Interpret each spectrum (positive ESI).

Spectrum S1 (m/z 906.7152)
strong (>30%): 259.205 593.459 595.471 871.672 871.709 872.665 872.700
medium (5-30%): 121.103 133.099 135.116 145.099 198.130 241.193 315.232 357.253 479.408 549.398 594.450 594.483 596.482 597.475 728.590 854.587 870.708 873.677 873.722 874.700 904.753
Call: Tentative composition C57H96NO7+. This scan alone may not settle the call. Estimated probability 0.82. Observed at 5.9 min. Energy setting: 20.
Assigned peaks: 874.700 C56H92NO6+ (CH4O lost) | 870.708 C57H92NO5+ (2 H2O lost) | 728.590 C45H78NO6+ | 595.471 C39H63O4+ | 593.459 C39H61O4+ | 549.398 C36H53O4+ | 479.408 C30H55O4+ | 315.232 C21H31O2+ | 259.205 C18H27O+ | 198.130 C14H16N+ | 135.116 C10H15+ | 121.103 C9H13+

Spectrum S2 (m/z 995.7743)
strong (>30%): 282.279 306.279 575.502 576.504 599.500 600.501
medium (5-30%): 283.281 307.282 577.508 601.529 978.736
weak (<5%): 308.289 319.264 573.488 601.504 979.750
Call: Ion C57H108N2O9P+, likely [M+NH4]+ of C57H104NO9P; structure open. Class: Glycerophospholipids. This scan alone may not settle the call. Estimated probability 0.89. Observed at 5.9 min. Energy setting: 20.
Assigned peaks: 306.279 C20H36NO+ | 282.279 C18H36NO+
Structure candidates for C57H104NO9P [M+NH4]+, most likely first: 0.30 CCCCCC=CCC=CCCCCCCCC(=O)NCCOP(=O)(O)OCC(COC(=O)CCCCCCCCCCCCCCC)OC(=O)CCCCCCCC=CCC=CCCCCC | 0.19 CCCCCC=CCC=CCCCCCCCC(=O)NCCOP(=O)(O)OCC(COC(=O)CCCCCCCC=CCC=CCCCCC)OC(=O)CCCCCCCCCCCCCCC | 0.51 not listed

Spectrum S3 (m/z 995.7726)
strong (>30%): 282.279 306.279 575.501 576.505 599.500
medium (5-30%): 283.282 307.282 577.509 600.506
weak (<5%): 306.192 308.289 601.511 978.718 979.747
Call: Ion C57H108N2O9P+, likely [M+NH4]+ of C57H104NO9P; structure open. Class: Glycerophospholipids. Estimated probability 0.93. Observed at 5.9 min. Energy setting: 20.
Assigned peaks: 306.279 C20H36NO+ | 282.279 C18H36NO+
Structure candidates for C57H104NO9P [M+NH4]+, most likely first: 0.30 CCCCCC=CCC=CCCCCCCCC(=O)NCCOP(=O)(O)OCC(COC(=O)CCCCCCCCCCCCCCC)OC(=O)CCCCCCCC=CCC=CCCCCC | 0.23 CCCCCC=CCC=CCCCCCCCC(=O)NCCOP(=O)(O)OCC(COC(=O)CCCCCCCC=CCC=CCCCCC)OC(=O)CCCCCCCCCCCCCCC | 0.47 not listed

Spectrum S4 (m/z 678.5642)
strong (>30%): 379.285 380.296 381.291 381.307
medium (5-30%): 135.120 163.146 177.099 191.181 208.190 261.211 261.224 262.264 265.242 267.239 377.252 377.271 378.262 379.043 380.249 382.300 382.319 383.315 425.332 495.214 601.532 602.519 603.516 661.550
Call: Tentative composition C41H76NO6+. Estimated probability 0.79. Observed at 5.8 min. Energy setting: 20.
Assigned peaks: 602.519 C38H68NO4+ (C3H8O2 lost) | 425.332 C25H45O5+ | 383.315 C23H43O4+ | 379.285 C23H39O4+ | 378.262 C22H36NO4+ | 377.271 C23H37O4+ | 261.224 C18H29O+ | 191.181 C14H23+

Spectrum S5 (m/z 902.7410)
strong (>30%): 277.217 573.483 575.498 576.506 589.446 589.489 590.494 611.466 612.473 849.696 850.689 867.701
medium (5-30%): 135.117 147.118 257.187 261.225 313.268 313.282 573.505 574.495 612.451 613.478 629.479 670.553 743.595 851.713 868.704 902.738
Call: Tentative composition C55H100NO8+. Estimated probability 0.79. Observed at 5.9 min. Energy setting: 20.
Assigned peaks: 902.738 C55H100NO8+ precursor | 850.689 C54H92NO6+ (CH8O2 lost) | 849.696 C55H93O6+ (2 H2O + NH3 lost) | 629.479 C39H65O6+ | 612.451 C34H62NO8+ | 589.489 C37H65O5+ | 589.446 C36H61O6+ | 576.506 C36H66NO4+ | 277.217 C18H29O2+ | 147.118 C11H15+ | 135.117 C10H15+

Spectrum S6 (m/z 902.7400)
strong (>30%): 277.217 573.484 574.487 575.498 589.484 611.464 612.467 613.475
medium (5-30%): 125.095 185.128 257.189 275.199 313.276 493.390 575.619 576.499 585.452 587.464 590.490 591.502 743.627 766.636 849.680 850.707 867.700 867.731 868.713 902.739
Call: The ion is C55H100NO8+. Class: Glycerolipids. This scan alone may not settle the call. Estimated probability 0.96. Observed at 5.9 min. Energy setting: 20.
Assigned peaks: 902.739 C55H100NO8+ precursor | 868.713 C54H94NO7+ (CH6O lost) | 743.627 C47H83O6+ | 613.475 C35H65O8+ | 591.502 C37H67O5+ | 589.484 C37H65O5+ | 587.464 C37H63O5+ | 585.452 C37H61O5+ | 575.619 C40H79O+ | 574.487 C36H64NO4+ | 493.390 C30H53O5+ | 313.276 C19H37O3+ | 277.217 C18H29O2+ | 257.189 C18H25O+ | 125.095 C8H13O+

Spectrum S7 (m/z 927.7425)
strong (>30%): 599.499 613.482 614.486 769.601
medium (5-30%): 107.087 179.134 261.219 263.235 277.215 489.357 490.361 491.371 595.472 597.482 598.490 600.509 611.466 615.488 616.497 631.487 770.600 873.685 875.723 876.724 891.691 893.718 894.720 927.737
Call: The ion is C57H100NO8+. Class: Glycerolipids. What was isolated is the M+1 isotope of that ion. Estimated probability 0.97. Observed at 5.9 min. Energy setting: 20.

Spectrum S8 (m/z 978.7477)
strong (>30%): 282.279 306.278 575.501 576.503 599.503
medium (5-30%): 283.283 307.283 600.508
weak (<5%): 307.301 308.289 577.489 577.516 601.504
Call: Ion C57H105NO9P+, likely [M+H]+ of C57H104NO9P; structure open. Class: Glycerophospholipids. Estimated probability 0.97. Observed at 5.9 min. Energy setting: 20.
Assigned peaks: 282.279 C18H36NO+
Structure candidates for C57H104NO9P [M+H]+, most likely first: 0.45 CCCCCC=CCC=CCCCCCCCC(=O)NCCOP(=O)(O)OCC(COC(=O)CCCCCCCCCCCCCCC)OC(=O)CCCCCCCC=CCC=CCCCCC | 0.25 CCCCCC=CCC=CCCCCCCCC(=O)NCCOP(=O)(O)OCC(COC(=O)CCCCCCCC=CCC=CCCCCC)OC(=O)CCCCCCCCCCCCCCC | 0.30 not listed

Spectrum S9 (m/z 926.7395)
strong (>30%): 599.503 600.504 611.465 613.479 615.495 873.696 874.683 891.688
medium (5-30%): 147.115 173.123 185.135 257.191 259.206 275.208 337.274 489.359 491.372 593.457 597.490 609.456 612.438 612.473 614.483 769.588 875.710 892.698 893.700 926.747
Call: Tentative composition C57H100NO8+. Class: Glycerolipids. This scan alone may not settle the call. Estimated probability 0.84. Observed at 5.8 min. Energy setting: 20.
Assigned peaks: 926.747 C57H100NO8+ precursor | 873.696 C57H93O6+ (2 H2O + NH3 lost) | 611.465 C39H63O5+ | 609.456 C39H61O5+ | 599.503 C39H67O4+ | 597.490 C39H65O4+ | 593.457 C39H61O4+ | 489.359 C30H49O5+ | 337.274 C21H37O3+ | 259.206 C18H27O+ | 257.191 C18H25O+

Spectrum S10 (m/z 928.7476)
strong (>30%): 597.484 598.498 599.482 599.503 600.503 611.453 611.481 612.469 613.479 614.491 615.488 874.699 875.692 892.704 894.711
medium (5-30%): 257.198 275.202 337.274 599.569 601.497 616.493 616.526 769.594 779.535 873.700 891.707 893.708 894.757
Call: The ion is C57H100NO8+. Class: Glycerolipids. What was isolated is the M+2 isotope of that ion. Estimated probability 0.95. Observed at 5.8 min. Energy setting: 20.

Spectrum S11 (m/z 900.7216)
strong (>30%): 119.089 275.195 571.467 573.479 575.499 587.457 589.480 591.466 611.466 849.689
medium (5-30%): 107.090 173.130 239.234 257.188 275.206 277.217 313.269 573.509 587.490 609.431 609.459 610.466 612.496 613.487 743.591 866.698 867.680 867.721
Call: Tentative composition C55H98NO8+. This scan alone may not settle the call. Estimated probability 0.75. Observed at 5.8 min. Energy setting: 20.
Assigned peaks: 866.698 C54H92NO7+ (CH6O lost) | 743.591 C46H79O7+ | 613.487 C39H65O5+ | 612.496 C39H66NO4+ | 611.466 C39H63O5+ | 610.466 C35H64NO7+ | 591.466 C36H63O6+ | 587.490 C34H67O7+ | 573.509 C34H69O6+ | 277.217 C18H29O2+

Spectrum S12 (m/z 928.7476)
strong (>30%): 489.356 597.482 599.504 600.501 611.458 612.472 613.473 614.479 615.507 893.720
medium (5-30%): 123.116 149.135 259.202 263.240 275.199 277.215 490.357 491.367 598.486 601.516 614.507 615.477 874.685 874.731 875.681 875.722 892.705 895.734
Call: The ion is C57H100NO8+. Class: Glycerolipids. What was isolated is the M+2 isotope of that ion. Estimated probability 0.93. Observed at 5.9 min. Energy setting: 20.

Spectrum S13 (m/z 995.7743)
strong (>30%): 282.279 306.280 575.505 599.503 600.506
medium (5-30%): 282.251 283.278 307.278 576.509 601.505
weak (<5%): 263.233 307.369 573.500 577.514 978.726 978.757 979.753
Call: Ion C57H108N2O9P+, likely [M+NH4]+ of C57H104NO9P; structure open. Estimated probability 0.77. Observed at 5.8 min. Energy setting: 20.
Assigned peaks: 306.280 C20H36NO+ | 283.278 C17H35N2O+ | 282.279 C18H36NO+
Structure candidates for C57H104NO9P [M+NH4]+, most likely first: 0.30 CCCCCC=CCC=CCCCCCCCC(=O)OCC(COP(=O)(O)OCCNC(=O)CCCCCCCCCCCCCCC)OC(=O)CCCCCCCC=CCC=CCCCCC | 0.04 CCCCCC=CCC=CCCCCCCCC(=O)NCCOP(=O)(O)OCC(COC(=O)CCCCCCCCCCCCCCC)OC(=O)CCCCCCCC=CCC=CCCCCC | 0.66 not listed

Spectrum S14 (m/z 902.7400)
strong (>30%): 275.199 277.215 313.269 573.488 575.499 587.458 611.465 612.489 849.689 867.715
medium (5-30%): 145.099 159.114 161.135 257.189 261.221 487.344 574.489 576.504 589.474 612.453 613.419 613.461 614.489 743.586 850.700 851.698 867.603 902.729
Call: The ion is C55H100NO8+. Class: Glycerolipids. This scan alone may not settle the call. Estimated probability 0.96. Observed at 5.8 min. Energy setting: 20.
Assigned peaks: 867.715 C55H95O7+ (H2O + NH3 lost) | 850.700 C54H92NO6+ (CH8O2 lost) | 743.586 C46H79O7+ | 612.489 C35H66NO7+ | 612.453 C34H62NO8+ | 573.488 C37H65O4+ | 487.344 C30H47O5+ | 277.215 C18H29O2+ | 261.221 C18H29O+ | 257.189 C18H25O+

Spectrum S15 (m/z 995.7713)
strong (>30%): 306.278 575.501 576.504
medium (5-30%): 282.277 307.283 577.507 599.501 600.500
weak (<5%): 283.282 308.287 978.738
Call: Ion C57H108N2O9P+, likely [M+NH4]+ of C57H104NO9P; structure open. Class: Glycerophospholipids. Estimated probability 0.95. Observed at 5.9 min. Energy setting: 20.
Assigned peaks: 600.500 C38H66NO4+ | 306.278 C20H36NO+
Structure candidates for C57H104NO9P [M+NH4]+, most likely first: 0.30 CCCCCC=CCC=CCCCCCCCC(=O)NCCOP(=O)(O)OCC(COC(=O)CCCCCCCCCCCCCCC)OC(=O)CCCCCCCC=CCC=CCCCCC | 0.23 CCCCCC=CCC=CCCCCCCCC(=O)NCCOP(=O)(O)OCC(COC(=O)CCCCCCCC=CCC=CCCCCC)OC(=O)CCCCCCCCCCCCCCC | 0.47 not listed

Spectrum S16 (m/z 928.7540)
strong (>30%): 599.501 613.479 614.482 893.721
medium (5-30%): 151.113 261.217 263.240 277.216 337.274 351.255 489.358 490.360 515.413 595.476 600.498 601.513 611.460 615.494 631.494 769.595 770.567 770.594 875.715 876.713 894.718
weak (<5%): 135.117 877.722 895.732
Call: The ion is C57H102NO8+. Estimated probability 0.97. Observed at 5.9 min. Energy setting: 20.
Assigned peaks: 894.718 C56H96NO7+ (CH6O lost) | 893.721 C57H97O7+ (H2O + NH3 lost) | 876.713 C56H94NO6+ (CH8O2 lost) | 875.715 C57H95O6+ (2 H2O + NH3 lost) | 770.594 C47H80NO7+ | 769.595 C48H81O7+ | 631.494 C39H67O6+ | 611.460 C35H63O8+ | 600.498 C38H66NO4+ | 595.476 C39H63O4+ | 515.413 C33H55O4+ | 351.255 C21H35O4+ | 337.274 C21H37O3+ | 277.216 C18H29O2+ | 263.240 C18H31O+ | 151.113 C10H15O+ | 135.117 C10H15+

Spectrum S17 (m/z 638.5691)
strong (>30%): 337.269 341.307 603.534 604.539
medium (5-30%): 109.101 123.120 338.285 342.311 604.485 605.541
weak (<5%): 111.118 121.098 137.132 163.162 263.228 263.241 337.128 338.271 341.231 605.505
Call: Tentative composition C39H76NO5+. Observed at 5.8 min. Energy setting: 20.
Assigned peaks: 603.534 C39H71O4+ (H2O + NH3 lost) | 341.307 C21H41O3+ | 338.285 C24H36N+ | 109.101 C8H13+

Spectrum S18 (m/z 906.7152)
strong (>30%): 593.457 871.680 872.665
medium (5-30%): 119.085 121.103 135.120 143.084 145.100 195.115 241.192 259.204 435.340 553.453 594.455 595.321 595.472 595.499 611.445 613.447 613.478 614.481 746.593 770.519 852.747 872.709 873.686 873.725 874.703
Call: Tentative composition C57H96NO7+. This scan alone may not settle the call. Estimated probability 0.82. Observed at 5.9 min. Energy setting: 20.
Assigned peaks: 874.703 C56H92NO6+ (CH4O lost) | 871.680 C57H91O6+ (H2O + NH3 lost) | 746.593 C45H80NO7+ | 614.481 C38H64NO5+ | 613.447 C38H61O6+ | 595.472 C39H63O4+ | 594.455 C38H60NO4+ | 593.457 C39H61O4+ | 121.103 C9H13+

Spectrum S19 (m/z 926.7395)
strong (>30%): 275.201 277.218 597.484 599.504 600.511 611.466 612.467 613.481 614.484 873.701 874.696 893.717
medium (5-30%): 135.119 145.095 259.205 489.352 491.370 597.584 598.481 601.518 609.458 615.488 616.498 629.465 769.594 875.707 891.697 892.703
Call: Tentative composition C57H100NO8+. Class: Glycerolipids. This scan alone may not settle the call. Estimated probability 0.84. Observed at 5.8 min. Energy setting: 20.
Assigned peaks: 892.703 C56H94NO7+ (CH6O lost) | 874.696 C56H92NO6+ (CH8O2 lost) | 873.701 C57H93O6+ (2 H2O + NH3 lost) | 616.498 C38H66NO5+ | 613.481 C39H65O5+ | 611.466 C39H63O5+ | 609.458 C39H61O5+ | 601.518 C39H69O4+ | 599.504 C39H67O4+ | 598.481 C38H64NO4+ | 597.584 C38H77O4+ | 491.370 C37H47+ | 489.352 C37H45+ | 277.218 C18H29O2+ | 275.201 C18H27O2+ | 259.205 C18H27O+ | 135.119 C10H15+

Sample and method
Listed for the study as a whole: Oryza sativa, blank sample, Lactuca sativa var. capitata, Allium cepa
Acquired on: Waters Xevo G2 Q-Tof
This injection: biomaterial provider: National BioResource Project; tissue: seed; organism: Glycine soja
Study: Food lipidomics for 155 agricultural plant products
